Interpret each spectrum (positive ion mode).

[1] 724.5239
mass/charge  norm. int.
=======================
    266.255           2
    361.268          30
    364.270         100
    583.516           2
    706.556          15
Ion formula probably C41H75NO7P+. tR 2651 s.

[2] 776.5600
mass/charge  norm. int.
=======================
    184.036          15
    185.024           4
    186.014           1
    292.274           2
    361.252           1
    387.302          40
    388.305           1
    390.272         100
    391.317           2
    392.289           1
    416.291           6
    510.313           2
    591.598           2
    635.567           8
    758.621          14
Ion formula C45H79NO7P+; adduct and structure open. A better scan would help confirm this. tR 2663 s.

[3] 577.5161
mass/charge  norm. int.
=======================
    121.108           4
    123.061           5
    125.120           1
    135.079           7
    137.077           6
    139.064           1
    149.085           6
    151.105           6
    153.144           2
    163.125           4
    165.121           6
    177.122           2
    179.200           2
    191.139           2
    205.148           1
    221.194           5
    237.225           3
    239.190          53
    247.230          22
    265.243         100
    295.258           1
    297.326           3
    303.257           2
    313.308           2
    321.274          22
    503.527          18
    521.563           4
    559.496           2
Ion formula C37H69O4+; adduct and structure open. A better scan would help confirm this. Much of the strong signal is not assigned to this ion. tR 2671 s.

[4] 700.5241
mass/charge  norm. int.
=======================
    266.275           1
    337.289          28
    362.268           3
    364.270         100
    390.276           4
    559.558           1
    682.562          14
Ion formula C39H75NO7P+; adduct and structure open. A better scan would help confirm this. tR 2675 s.

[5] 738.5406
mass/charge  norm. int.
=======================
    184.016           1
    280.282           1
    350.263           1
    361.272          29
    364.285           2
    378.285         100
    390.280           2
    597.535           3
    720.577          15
Ion formula probably C42H77NO7P+. A better scan would help confirm this. tR 2676 s.

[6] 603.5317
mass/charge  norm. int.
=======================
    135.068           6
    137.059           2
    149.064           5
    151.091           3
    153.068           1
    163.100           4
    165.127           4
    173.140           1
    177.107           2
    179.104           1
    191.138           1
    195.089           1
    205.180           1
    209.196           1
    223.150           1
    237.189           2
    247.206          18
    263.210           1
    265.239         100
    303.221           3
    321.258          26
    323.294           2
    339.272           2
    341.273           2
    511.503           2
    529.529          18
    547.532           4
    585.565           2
Ion formula C39H71O4+; adduct and structure open. A better scan would help confirm this. tR 2681 s.

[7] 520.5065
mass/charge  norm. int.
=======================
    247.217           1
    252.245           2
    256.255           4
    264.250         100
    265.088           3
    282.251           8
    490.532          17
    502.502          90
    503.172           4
Ion formula C34H66NO2+; adduct and structure open. A better scan would help confirm this. Much of the strong signal is not assigned to this ion. tR 2693 s.

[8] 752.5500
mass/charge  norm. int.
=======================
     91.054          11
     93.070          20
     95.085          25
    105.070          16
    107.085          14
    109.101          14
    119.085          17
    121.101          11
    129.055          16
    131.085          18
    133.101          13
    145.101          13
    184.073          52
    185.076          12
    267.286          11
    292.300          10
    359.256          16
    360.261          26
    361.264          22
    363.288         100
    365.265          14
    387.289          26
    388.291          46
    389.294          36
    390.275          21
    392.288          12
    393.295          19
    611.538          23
Ion formula probably C43H77NO7P+. What was isolated is the M+2 isotope of that ion. tR 2704 s.

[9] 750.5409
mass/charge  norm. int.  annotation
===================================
    184.075           2
    266.298           1
    294.361           2
    359.286          27
    361.285           3
    364.297          45
    387.323          18 C26H43O2+
    390.331          11
    392.330         100
    609.573           5
    732.601          22
Ion formula probably C43H77NO7P+. tR 2715 s.

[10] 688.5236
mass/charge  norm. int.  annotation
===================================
    311.242           1
    325.240          24 C22H31NO+•
    339.258           9
    350.220          31
    364.240         100
    376.257           1
    378.231           7
    670.546          20
C38H75NO7P+; most likely C38H74NO7P as [M+H]+. No structure assigned. A better scan would help confirm this. tR 2723 s.

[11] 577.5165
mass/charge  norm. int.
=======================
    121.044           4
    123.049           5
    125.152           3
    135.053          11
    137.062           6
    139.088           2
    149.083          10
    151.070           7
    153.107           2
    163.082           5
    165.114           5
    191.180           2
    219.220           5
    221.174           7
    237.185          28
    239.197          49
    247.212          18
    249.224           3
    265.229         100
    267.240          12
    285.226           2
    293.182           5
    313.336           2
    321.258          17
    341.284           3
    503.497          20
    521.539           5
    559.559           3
Ion formula probably C37H69O4+. A better scan would help confirm this. tR 2730 s.

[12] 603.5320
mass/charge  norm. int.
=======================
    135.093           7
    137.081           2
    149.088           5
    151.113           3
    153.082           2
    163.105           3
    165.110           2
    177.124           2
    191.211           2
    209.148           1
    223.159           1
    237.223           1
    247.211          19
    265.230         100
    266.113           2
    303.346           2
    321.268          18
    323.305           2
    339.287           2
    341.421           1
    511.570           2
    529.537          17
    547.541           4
Ion formula probably C39H71O4+. Much of the strong signal is not assigned to this ion. tR 2743 s.

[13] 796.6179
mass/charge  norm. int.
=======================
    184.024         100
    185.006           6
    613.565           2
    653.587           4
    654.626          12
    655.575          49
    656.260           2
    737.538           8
Ion formula probably C46H87NO7P+. A better scan would help confirm this. tR 2758 s.

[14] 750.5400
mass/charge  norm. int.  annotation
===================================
    184.026          13
    184.992           4
    186.039           1
    266.259           2
    294.277           2
    359.236          30  C26H31O+
    361.257          10
    364.241          81
    365.190           4
    366.197           1
    387.279          37
    390.267          42
    392.247         100
    392.891           7
    609.547          11 C41H71NO2+•
    732.564          34
Ion formula probably C43H77NO7P+. A better scan would help confirm this. tR 2780 s.

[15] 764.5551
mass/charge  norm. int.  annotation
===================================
    184.026           4
    185.000           2
    186.014           1
    280.258           2
    361.319           2
    378.287         100
    387.281          44
    404.278           8 C24H38NO4+
    510.310           1
    623.554           9
    746.581          14
Ion formula C44H79NO7P+; adduct and structure open. A better scan would help confirm this. tR 2789 s.

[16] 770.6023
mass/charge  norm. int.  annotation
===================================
    184.052         100
    504.380          10 C27H55NO5P+
    506.386           3
    627.587           2
    628.624           3
    629.586          34 C42H77O3+ loss of C2H8NO4P
    711.621           2
Tentatively the lipid PC O-36:3 (C44H85NO7P, [M]+). tR 2802 s.

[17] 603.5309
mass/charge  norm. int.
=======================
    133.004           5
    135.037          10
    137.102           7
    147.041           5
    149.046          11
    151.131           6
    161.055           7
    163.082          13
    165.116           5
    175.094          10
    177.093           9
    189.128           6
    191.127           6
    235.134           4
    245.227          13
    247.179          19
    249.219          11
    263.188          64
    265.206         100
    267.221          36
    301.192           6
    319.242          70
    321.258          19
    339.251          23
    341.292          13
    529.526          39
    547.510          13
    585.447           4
Ion formula probably C39H71O4+. A better scan would help confirm this. tR 2811 s.

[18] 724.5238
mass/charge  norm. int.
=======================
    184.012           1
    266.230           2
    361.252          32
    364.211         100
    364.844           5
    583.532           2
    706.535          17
Ion formula C41H75NO7P+; adduct and structure open. A better scan would help confirm this. tR 2813 s.

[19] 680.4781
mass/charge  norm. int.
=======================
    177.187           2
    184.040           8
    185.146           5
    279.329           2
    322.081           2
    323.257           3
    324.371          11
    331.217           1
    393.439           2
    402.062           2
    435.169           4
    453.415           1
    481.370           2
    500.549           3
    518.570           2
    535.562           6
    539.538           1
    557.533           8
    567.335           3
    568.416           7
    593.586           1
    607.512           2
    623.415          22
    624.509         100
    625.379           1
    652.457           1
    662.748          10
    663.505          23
Ion formula probably C42H67NO4P+. This ion alone may not settle the call. Much of the strong signal is not assigned to this ion. tR 2816 s.

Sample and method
Sample origin: Homo sapiens
Mass spectrometer: LTQ Orbitrap Velos
Preparation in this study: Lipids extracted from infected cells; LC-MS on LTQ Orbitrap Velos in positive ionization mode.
This injection: method: lipidomics, positive ionization, LTQ Orbitrap Velos; dose: MOI 5; material: cells; time: 60 h post-infection; strain: 2B4; treatment: icSARS-CoV infection
Project: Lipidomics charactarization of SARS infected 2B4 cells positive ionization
